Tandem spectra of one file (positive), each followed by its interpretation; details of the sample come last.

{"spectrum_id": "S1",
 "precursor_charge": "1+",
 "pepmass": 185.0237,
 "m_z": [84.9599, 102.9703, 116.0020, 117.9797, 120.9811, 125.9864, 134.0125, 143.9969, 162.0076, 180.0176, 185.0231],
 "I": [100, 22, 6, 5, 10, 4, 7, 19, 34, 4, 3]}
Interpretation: Reads as calcium adduct ion (CaC5H9N2O3+). (p = 0.93). It comes off at 4.3 min.

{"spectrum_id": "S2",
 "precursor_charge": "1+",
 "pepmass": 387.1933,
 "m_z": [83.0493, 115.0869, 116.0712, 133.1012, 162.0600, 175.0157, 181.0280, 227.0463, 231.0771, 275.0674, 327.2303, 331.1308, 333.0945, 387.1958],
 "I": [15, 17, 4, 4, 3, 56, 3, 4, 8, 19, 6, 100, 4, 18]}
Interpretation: Neutral losses: C4H8 to 331.1308. Best ion formula, uncertain: C21H27N2O5+. A better scan would help confirm this. It comes off at 4.4 min.

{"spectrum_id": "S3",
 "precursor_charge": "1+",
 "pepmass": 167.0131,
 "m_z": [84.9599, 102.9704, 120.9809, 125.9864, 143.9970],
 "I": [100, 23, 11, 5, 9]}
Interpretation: Likely inorganic or metal-containing ion. (p = 0.80). It comes off at 4.5 min.

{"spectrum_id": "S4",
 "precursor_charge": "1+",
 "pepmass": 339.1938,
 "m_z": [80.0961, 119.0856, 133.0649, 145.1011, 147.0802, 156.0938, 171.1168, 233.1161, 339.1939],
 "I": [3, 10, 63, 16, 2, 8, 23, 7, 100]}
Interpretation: Likely formula C20H28O3 ([M+Na]+, ion C20H28NaO3+). Another ion of the same compound would help confirm this. (p = 0.70). It comes off at 4.6 min.

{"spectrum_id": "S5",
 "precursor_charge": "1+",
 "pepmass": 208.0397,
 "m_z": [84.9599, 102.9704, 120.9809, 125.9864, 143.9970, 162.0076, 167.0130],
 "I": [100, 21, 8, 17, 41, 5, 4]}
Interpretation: Reads as calcium adduct ion (CaC7H10N3O2+). (p = 0.80). It comes off at 4.7 min.

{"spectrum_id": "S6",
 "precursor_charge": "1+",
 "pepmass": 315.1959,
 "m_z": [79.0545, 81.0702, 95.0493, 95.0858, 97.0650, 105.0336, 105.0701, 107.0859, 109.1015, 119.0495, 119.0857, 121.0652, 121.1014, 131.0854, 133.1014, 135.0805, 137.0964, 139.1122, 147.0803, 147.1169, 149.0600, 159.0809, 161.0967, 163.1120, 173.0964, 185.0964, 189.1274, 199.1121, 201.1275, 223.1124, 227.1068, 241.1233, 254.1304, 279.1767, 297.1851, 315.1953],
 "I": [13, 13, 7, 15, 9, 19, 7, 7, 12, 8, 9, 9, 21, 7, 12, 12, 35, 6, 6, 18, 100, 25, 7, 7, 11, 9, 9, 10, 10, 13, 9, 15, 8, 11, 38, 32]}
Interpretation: Neutral losses: H2O to 297.1851. Tentatively 4-Oxoretinoic acid, CC(C=CC1=C(C)C(=O)CCC1(C)C)=CC=CC(C)=CC(=O)O (C20H26O3, [M+H]+). Class: Prenol lipids. (p = 0.55). It comes off at 4.7 min.
Possible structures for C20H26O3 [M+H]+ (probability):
  55% 4-Oxoretinoic acid, CC(C=CC1=C(C)C(=O)CCC1(C)C)=CC=CC(C)=CC(=O)O
  3% DACP analog of retinoic acid, CC(=O)C1=C(C=CC(C)=CC=CC(C)=CC(=O)O)C(C)(C)CC1
  42% something else

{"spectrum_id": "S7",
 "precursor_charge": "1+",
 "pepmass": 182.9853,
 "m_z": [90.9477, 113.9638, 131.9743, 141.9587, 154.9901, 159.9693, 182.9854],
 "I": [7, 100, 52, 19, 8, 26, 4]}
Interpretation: Likely inorganic or metal-containing ion. (p = 0.80). It comes off at 4.9 min.

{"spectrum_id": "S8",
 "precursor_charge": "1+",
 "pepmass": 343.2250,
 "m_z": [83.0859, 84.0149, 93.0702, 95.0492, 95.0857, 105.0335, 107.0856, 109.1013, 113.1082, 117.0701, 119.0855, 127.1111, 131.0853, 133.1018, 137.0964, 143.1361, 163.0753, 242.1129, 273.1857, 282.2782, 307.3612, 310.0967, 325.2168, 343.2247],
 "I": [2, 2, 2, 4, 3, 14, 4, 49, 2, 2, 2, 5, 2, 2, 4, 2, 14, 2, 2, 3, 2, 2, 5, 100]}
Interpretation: Best ion formula, uncertain: C20H32NaO3+. Another ion of the same compound would help confirm this. (p = 0.86). It comes off at 4.9 min.

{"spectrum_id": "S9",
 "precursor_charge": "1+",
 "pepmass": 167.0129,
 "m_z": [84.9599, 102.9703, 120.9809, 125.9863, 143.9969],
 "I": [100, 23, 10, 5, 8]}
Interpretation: Likely inorganic or metal-containing ion. (p = 0.80). It comes off at 4.9 min.

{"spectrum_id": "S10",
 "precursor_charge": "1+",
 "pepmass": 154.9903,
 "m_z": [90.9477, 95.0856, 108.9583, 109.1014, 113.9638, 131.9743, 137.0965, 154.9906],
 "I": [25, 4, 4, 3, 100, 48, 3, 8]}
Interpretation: Reads as iron adduct ion (FeC4H7N2O+). (p = 0.92). It comes off at 5.0 min.

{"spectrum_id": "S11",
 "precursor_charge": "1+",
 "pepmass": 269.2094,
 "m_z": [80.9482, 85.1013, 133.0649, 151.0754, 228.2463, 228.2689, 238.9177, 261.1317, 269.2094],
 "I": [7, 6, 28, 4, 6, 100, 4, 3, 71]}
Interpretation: Composition C14H30NaO3+; not identified further. Another ion of the same compound would help confirm this. Some main peaks are unassigned, so the spectrum may be mixed. It comes off at 5.0 min.

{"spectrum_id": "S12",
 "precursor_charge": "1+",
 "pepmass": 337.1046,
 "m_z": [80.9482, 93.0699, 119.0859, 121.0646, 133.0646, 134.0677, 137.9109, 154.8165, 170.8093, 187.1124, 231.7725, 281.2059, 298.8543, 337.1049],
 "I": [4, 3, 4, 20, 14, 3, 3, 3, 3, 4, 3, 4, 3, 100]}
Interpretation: Main product ions: 187.1124 C13H15O+, 133.0646 C9H9O+, 121.0646 C8H9O+, 119.0859 C9H11+. Best ion formula, uncertain: C18H18NaO5+. (p = 0.61). It comes off at 5.0 min.
Possible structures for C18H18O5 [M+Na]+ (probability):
  13% p-Hydroxyphenethyl trans-ferulate, COc1cc(C=CC(=O)OCCc2ccc(O)cc2)ccc1O
  5% Ophiopogonanone B, COc1ccc(CC2COc3cc(O)c(C)c(O)c3C2=O)cc1
  82% something else

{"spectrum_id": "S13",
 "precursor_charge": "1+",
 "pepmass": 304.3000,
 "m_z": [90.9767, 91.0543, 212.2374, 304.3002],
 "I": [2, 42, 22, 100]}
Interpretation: Fragments: 212.2374 C14H30N+, 91.0543 C7H7+. [M]+ of C21H38N; probably Benzododecinium, CCCCCCCCCCCC[N+](C)(C)Cc1ccccc1 or a near isomer. (p = 0.82). It comes off at 5.0 min.
Possible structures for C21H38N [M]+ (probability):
  82% Benzododecinium, CCCCCCCCCCCC[N+](C)(C)Cc1ccccc1
  18% something else

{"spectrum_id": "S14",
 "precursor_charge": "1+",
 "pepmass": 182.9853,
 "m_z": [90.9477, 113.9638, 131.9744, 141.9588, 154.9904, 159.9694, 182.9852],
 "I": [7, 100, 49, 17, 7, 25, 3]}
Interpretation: Likely inorganic or metal-containing ion. (p = 0.80). It comes off at 5.2 min.

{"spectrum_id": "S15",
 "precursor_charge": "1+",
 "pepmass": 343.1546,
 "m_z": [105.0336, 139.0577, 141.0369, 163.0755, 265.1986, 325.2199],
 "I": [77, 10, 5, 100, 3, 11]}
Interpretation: Peaks explained: 163.0755 C10H11O2+, 105.0336 C7H5O+. Tentatively Di(propylene glycol) dibenzoate, CC(COCC(C)OC(=O)c1ccccc1)OC(=O)c1ccccc1 (C20H22O5, [M+H]+). (p = 0.51). It comes off at 5.2 min.
Possible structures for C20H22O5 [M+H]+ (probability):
  51% Di(propylene glycol) dibenzoate, CC(COCC(C)OC(=O)c1ccccc1)OC(=O)c1ccccc1
  22% 2-(2-benzoyloxypropoxy)propyl benzoate, CC(COC(=O)c1ccccc1)OCC(C)OC(=O)c1ccccc1
  12% 3-(3-benzoyloxypropoxy)propyl benzoate, O=C(OCCCOCCCOC(=O)c1ccccc1)c1ccccc1
  6% 2-(1-benzoyloxypropan-2-yloxy)propyl benzoate, CC(COC(=O)c1ccccc1)OC(C)COC(=O)c1ccccc1
  9% something else

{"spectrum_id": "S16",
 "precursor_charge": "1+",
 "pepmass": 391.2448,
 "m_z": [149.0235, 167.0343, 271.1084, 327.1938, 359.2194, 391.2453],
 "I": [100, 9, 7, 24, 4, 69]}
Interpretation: Main product ions: 167.0343 C8H7O4+, 149.0235 C8H5O3+. Best ion formula, uncertain: C21H36NaO5+. (p = 0.68). It comes off at 5.3 min.

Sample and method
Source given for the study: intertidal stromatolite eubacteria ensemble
Mass spectrometer: Q Exactive
Preparation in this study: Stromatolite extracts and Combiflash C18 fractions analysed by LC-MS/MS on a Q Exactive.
Run details: setting: intertidal pool
Project: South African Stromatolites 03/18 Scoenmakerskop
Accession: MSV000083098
